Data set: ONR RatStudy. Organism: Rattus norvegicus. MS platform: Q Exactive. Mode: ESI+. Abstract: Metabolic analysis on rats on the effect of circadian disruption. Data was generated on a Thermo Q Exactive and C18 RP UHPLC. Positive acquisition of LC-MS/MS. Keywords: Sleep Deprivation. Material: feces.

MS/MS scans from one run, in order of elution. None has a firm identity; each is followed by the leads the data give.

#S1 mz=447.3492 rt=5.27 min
228.2040; 10
227.2005; 100 "C14H27O2+"
149.0960; 12 "C10H13O+"
133.0858; 30
109.1012; 12 "C8H13+"
95.0855; 17 "C7H11+"
89.0597; 52
81.0700; 10 "C6H9+"
71.0858; 12 "C5H11+"
57.0704; 17 "C4H9+"
Call: Ion formula probably C28H47O4+. A better scan would help confirm this. Confidence 0.67.

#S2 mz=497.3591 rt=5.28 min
497.3629; 100 "C30H50NaO4+ precursor"
455.3109; 4 "C27H44NaO4+"
443.3528; 4 "C29H47O3+"
425.3426; 4 "C29H45O2+"
345.2403; 15
329.2449; 5 "C20H34NaO2+"
289.1767; 3 "C16H26NaO3+"
149.0963; 4 "C10H13O+"
109.1013; 3 "C8H13+"
95.0856; 4 "C7H11+"
Call: Ion formula probably C30H50NaO4+. A better scan would help confirm this. Confidence 0.69.

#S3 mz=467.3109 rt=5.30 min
467.3128; 100 "C28H44NaO4+ precursor"
151.0754; 4 "C9H11O2+"
150.0996; 6
149.0962; 12 "C10H13O+"
123.1166; 4 "C9H15+"
109.1013; 5 "C8H13+"
107.0857; 5 "C8H11+"
95.0855; 7 "C7H11+"
81.0700; 5 "C6H9+"
69.0702; 3 "C5H9+"
Call: Ion formula probably C28H44NaO4+. This ion alone may not settle the call. Confidence 0.59.

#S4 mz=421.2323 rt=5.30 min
421.2327; 100 "C18H39NaO7P+ precursor"
321.1432; 27 "C12H27NaO6P+"
146.9815; 43 "C2H5NaO4P+"
123.1167; 26 "C9H15+"
121.1011; 30 "C9H13+"
109.1012; 48 "C8H13+"
107.0855; 29 "C8H11+"
95.0856; 39 "C7H11+"
81.0700; 50 "C6H9+"
69.0702; 28 "C5H9+"
Call: Tri(butoxyethyl)phosphate, CCCCOCCOP(=O)(OCCOCCCC)OCCOCCCC; C18H39O7P, [M+Na]+. No standard was run. A better scan would help confirm this. Confidence 0.93.
Chance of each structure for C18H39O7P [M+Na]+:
0.93 Tri(butoxyethyl)phosphate, CCCCOCCOP(=O)(OCCOCCCC)OCCOCCCC
0.07 none of these

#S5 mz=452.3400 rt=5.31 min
358.2821; 26
357.2789; 100 "C24H37O2+"
162.0219; 93
121.1012; 19 "C9H13+"
120.0113; 17
109.1012; 26 "C8H13+"
107.0855; 19 "C8H11+"
95.0855; 31 "C7H11+"
81.0701; 32 "C6H9+"
74.0061; 24
Call: C26H46NO5+; most likely C26H42O5 as [M+NH4]+. No structure assigned. Class: Steroids and steroid derivatives. Confidence 0.75.
Chance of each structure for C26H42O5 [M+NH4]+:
0.14 CC(=O)OC1CC2CC(O)CCC2(C)C2CCC3(C)C(C(C)CCC(=O)O)CCC3C12
0.07 CC(=O)OC1CC2C(CCC3CC(O)CCC32C)C2CCC(C(C)CCC(=O)O)C12C
0.03 CC(=O)OC1CCC2(C)C3CCC4(C)C(C(C)CCC(=O)O)CCC4C3CCC2(O)C1
0.76 none of these

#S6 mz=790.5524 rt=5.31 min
271.2268; 1
228.2039; 13
227.2006; 100 "C14H27O2+"
177.1122; 3
133.0858; 13 "C6H13O3+"
95.0855; 1
89.0597; 22 "C4H9O2+"
87.0442; 3
57.0703; 1
Call: [M+NH4]+ of C38H76O15; probably CCCCCCCCCCCC(=O)OCCOCCOCCOCCOCCOCCOCCOCCOCCOCCOCCOCCOCCO or a near isomer. Class: Fatty Acyls. Confidence 0.73.
Chance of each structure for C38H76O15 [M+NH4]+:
0.73 CCCCCCCCCCCC(=O)OCCOCCOCCOCCOCCOCCOCCOCCOCCOCCOCCOCCOCCO
0.27 none of these

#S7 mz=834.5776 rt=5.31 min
271.2274; 2
228.2040; 11
227.2006; 100 "C14H27O2+"
177.1121; 3
133.0858; 12 "C6H13O3+"
117.0907; 1
89.0597; 22 "C4H9O2+"
87.0441; 3
73.0651; 1
57.0703; 2
Call: [M+NH4]+ of C40H80O16; probably CCCCCCCCCCCC(=O)OCCOCCOCCOCCOCCOCCOCCOCCOCCOCCOCCOCCOCCOCCO or a near isomer. Class: Fatty Acyls. Confidence 0.75.
Chance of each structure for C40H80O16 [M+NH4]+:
0.75 CCCCCCCCCCCC(=O)OCCOCCOCCOCCOCCOCCOCCOCCOCCOCCOCCOCCOCCOCCO
0.25 none of these

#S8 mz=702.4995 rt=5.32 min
271.2268; 1
228.2039; 13
227.2006; 100 "C14H27O2+"
177.1121; 3
133.0858; 10 "C6H13O3+"
95.0855; 1
89.0597; 17 "C4H9O2+"
87.0441; 2
57.0703; 1
Call: [M+NH4]+ of C34H68O13; probably CCCCCCCCCCCC(=O)OCCOCCOCCOCCOCCOCCOCCOCCOCCOCCOCCO or a near isomer. Class: Fatty Acyls. Confidence 0.76.
Chance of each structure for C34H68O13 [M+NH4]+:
0.76 CCCCCCCCCCCC(=O)OCCOCCOCCOCCOCCOCCOCCOCCOCCOCCOCCO
0.24 none of these

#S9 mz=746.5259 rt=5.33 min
271.2265; 2
228.2039; 14
227.2006; 100 "C14H27O2+"
177.1122; 3
133.0858; 12 "C6H13O3+"
95.0857; 1
89.0598; 20 "C4H9O2+"
87.0441; 2
57.0702; 1
Call: [M+NH4]+ of C36H72O14; probably CCCCCCCCCCCC(=O)OCCOCCOCCOCCOCCOCCOCCOCCOCCOCCOCCOCCO or a near isomer. Class: Fatty Acyls. Confidence 0.71.
Chance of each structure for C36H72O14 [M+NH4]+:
0.71 CCCCCCCCCCCC(=O)OCCOCCOCCOCCOCCOCCOCCOCCOCCOCCOCCOCCO
0.29 none of these

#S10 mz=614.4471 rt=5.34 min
315.1669; 2
228.2039; 14
227.2006; 100 "C14H27O2+"
202.0837; 2
177.1123; 2
133.0858; 7 "C6H13O3+"
95.0855; 2
89.0598; 13 "C4H9O2+"
81.0701; 1
57.0703; 1
Call: [M+NH4]+ of C30H60O11; a weak lead is CCCCCCCCCCCC(=O)OCCOCCOCCOCCOCCOCCOCCOCCOCCO or something close to it. Class: Fatty Acyls. Confidence 0.68.
Chance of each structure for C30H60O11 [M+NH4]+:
0.68 CCCCCCCCCCCC(=O)OCCOCCOCCOCCOCCOCCOCCOCCOCCO
0.32 none of these

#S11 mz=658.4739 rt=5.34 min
271.2269; 1
228.2040; 14
227.2007; 100 "C14H27O2+"
177.1124; 2
133.0859; 10 "C6H13O3+"
95.0856; 1
89.0598; 16 "C4H9O2+"
87.0442; 1
57.0703; 1
Call: [M+NH4]+ of C32H64O12; a weak lead is CCCCCCCCCCCC(=O)OCCOCCOCCOCCOCCOCCOCCOCCOCCOCCO or something close to it. Class: Fatty Acyls. Confidence 0.69.
Chance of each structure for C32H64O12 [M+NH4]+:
0.69 CCCCCCCCCCCC(=O)OCCOCCOCCOCCOCCOCCOCCOCCOCCOCCO
0.31 none of these

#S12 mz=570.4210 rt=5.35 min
327.1672; 2
315.1668; 3
228.2039; 14
227.2006; 100 "C14H27O2+"
202.0838; 4
177.1122; 2
148.0730; 1
133.0859; 6 "C6H13O3+"
95.0856; 1
89.0598; 10 "C4H9O2+"
Call: [M+NH4]+ of C28H56O10; probably CCCCCCCCCCCC(=O)OCCOCCOCCOCCOCCOCCOCCOCCO or a near isomer. Class: Fatty Acyls. Confidence 0.76.
Chance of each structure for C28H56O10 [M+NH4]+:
0.76 CCCCCCCCCCCC(=O)OCCOCCOCCOCCOCCOCCOCCOCCO
0.24 none of these

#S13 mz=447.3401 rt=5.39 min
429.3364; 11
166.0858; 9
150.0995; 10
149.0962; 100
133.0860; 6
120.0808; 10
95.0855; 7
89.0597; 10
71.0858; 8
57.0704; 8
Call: By mass alone: 120.0808 C8H10N+, 95.0855 C7H11+, 89.0597 C4H9O2+, 71.0858 C5H11+, 57.0704 C4H9+. Candidate ion formulas, none certain: C23H47N2O6+ 0.10.

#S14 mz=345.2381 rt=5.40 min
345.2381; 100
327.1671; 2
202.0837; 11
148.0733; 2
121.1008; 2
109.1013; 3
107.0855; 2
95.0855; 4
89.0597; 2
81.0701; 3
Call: By mass alone: 121.1008 C9H13+, 109.1013 C8H13+, 107.0855 C8H11+, 95.0855 C7H11+, 89.0597 C4H9O2+, 81.0701 C6H9+. Candidate ion formulas, none certain: C17H33N2O5+ 0.27.

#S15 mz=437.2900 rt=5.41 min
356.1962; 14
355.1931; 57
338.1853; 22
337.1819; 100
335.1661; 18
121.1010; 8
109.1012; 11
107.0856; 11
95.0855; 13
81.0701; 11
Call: Ion formula probably C25H41O6+. Much of the strong signal is not assigned to this ion.
